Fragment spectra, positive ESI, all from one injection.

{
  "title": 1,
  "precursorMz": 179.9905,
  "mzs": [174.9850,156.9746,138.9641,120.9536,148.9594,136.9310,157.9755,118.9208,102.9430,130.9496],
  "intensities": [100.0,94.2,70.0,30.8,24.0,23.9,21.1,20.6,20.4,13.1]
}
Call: Likely inorganic or metal-containing ion. Confidence 0.80. Eluted at 16 s.

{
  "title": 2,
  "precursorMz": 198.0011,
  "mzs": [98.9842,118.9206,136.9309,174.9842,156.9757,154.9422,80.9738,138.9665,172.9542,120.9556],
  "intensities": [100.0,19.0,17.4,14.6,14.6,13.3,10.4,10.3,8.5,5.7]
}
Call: Likely inorganic or metal-containing ion. Confidence 0.80. Eluted at 17 s.

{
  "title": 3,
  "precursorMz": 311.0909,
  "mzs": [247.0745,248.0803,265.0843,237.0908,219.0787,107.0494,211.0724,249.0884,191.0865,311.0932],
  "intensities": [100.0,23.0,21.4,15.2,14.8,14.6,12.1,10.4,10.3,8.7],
  "annotation": ["C17H11O2+ (CH2O2 + H2O lost)","","C17H13O3+ (CH2O2 lost)","C16H13O2+ (C2H2O3 lost)","","C7H7O+","","","C15H11+","precursor"]
}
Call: Likely formula C18H14O5 ([M+H]+, ion C18H15O5+). Confidence 0.86. Eluted at 210 s.

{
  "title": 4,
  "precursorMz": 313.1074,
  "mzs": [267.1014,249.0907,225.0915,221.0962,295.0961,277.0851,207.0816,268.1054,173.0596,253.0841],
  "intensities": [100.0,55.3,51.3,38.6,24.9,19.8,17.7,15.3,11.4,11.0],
  "annotation": ["C17H15O3+ (CH2O2 lost)","C17H13O2+ (CH2O2 + H2O lost)","C15H13O2+ (C3H4O3 lost)","C16H13O+ (C2H4O4 lost)","C18H15O4+ (H2O lost)","C18H13O3+ (2 H2O lost)","C15H11O+","","C11H9O2+","C16H13O3+ (C2H4O2 lost)"]
}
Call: Likely formula C18H16O5 ([M+H]+, ion C18H17O5+). Confidence 0.90. Eluted at 220 s.

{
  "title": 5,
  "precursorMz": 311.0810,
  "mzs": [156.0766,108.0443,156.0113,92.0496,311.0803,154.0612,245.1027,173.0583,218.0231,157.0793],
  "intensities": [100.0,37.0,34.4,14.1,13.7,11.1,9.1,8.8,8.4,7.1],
  "annotation": ["C6H10N3O2+","C6H6NO+","C6H6NO2S+","C6H6N+","precursor","C6H8N3O2+","C12H13N4O2+ (H2O2S lost)","","C6H8N3O4S+ (C6H7N lost)",""]
}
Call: Likely Sulfadimethoxine, COc1cc(NS(=O)(=O)c2ccc(N)cc2)nc(OC)n1 (C12H14N4O4S, [M+H]+). Confidence 0.79. Eluted at 232 s.
Candidates for C12H14N4O4S [M+H]+, with the chance of each: 79% Sulfadimethoxine, COc1cc(NS(=O)(=O)c2ccc(N)cc2)nc(OC)n1; 9% sulphamoprine, COc1cc(OC)nc(NS(=O)(=O)c2ccc(N)cc2)n1; 5% Sulfadoxine, COc1ncnc(NS(=O)(=O)c2ccc(N)cc2)c1OC; 7% other

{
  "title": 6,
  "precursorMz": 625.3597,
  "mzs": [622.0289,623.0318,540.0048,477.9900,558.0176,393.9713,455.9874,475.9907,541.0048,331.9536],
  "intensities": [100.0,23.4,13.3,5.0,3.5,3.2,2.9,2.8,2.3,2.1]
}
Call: Ion formula C34H49N4O7+; adduct and structure open. A better scan would help confirm this. Some main peaks are unassigned, so the spectrum may be mixed. Eluted at 251 s.

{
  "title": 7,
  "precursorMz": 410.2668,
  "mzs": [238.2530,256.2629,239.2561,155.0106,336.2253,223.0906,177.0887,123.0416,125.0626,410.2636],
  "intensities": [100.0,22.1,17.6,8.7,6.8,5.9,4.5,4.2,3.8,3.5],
  "annotation": ["C16H32N+","C16H34NO+","","C3H8O5P+","","","","","","precursor"]
}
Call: Probably LPE O-14:1, C19H40NO6P, as [M+H]+. Confidence 0.90. Eluted at 353 s.

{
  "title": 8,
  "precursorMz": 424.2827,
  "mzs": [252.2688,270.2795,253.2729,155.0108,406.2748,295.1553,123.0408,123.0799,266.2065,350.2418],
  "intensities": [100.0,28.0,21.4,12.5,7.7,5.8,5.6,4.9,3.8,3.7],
  "annotation": ["C17H34N+","C17H36NO+","","C3H8O5P+","C20H41NO5P+ (H2O lost)","","","C8H11O+","",""]
}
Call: Likely formula C20H42NO6P ([M+H]+, ion C20H43NO6P+). Class: Glycerophospholipids. Confidence 0.87. Eluted at 371 s.

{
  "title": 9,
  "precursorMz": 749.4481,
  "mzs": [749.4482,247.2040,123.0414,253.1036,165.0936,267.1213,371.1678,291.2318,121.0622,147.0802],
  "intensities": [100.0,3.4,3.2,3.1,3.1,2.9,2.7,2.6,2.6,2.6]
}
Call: Ion formula probably C34H69O17+. A better scan would help confirm this. Eluted at 409 s.

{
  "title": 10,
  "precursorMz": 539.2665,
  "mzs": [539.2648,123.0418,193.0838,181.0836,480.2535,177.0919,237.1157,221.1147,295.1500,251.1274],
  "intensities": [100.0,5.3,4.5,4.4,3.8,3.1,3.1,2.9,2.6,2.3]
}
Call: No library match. Formula: undetermined. Eluted at 468 s.

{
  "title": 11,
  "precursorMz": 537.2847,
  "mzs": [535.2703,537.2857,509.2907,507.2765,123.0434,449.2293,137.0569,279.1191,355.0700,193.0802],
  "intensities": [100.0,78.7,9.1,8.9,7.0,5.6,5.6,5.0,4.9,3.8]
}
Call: Ion formula probably C33H37N4O3+. A better scan would help confirm this. Eluted at 502 s.

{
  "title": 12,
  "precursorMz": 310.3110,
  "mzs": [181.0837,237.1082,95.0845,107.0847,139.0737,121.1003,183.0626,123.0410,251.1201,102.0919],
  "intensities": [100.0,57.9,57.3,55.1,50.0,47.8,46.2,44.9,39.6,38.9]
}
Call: Ion formula probably C20H40NO+. A better scan would help confirm this. Some main peaks are unassigned, so the spectrum may be mixed. Eluted at 538 s.

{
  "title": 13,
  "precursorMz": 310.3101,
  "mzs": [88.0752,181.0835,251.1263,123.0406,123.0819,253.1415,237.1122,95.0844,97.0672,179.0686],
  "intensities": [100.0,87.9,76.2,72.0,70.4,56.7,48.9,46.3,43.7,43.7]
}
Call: Ion formula probably C20H40NO+. A better scan would help confirm this. Some main peaks are unassigned, so the spectrum may be mixed. Eluted at 550 s.

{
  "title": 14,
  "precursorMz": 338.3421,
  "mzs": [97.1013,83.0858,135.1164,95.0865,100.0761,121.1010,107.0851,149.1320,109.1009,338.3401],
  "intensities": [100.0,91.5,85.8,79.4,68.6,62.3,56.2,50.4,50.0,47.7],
  "annotation": ["C7H13+","C6H11+","C10H15+","C7H11+","C5H10NO+","C9H13+","C8H11+","C11H17+","C8H13+","precursor"]
}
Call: Likely formula C22H43NO ([M+H]+, ion C22H44NO+). Confidence 0.96. Eluted at 575 s.

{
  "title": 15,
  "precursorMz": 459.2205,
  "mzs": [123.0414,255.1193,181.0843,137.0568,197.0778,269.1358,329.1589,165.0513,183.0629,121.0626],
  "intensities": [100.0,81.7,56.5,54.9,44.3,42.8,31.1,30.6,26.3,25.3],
  "annotation": ["","","","","","C12H22NaO5+","","","",""]
}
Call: Ion formula probably C20H36NaO10+. Another ion of the same compound would help confirm this. Confidence 0.78. Eluted at 589 s.

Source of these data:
Sample origin: Ceratotherium simum simum
MS platform: maXis
Preparation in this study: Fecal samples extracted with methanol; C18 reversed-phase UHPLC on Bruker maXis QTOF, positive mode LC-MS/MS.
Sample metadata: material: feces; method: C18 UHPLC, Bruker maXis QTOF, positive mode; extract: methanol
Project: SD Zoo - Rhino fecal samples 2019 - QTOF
Keywords: rhino, transition, fecal metabolome
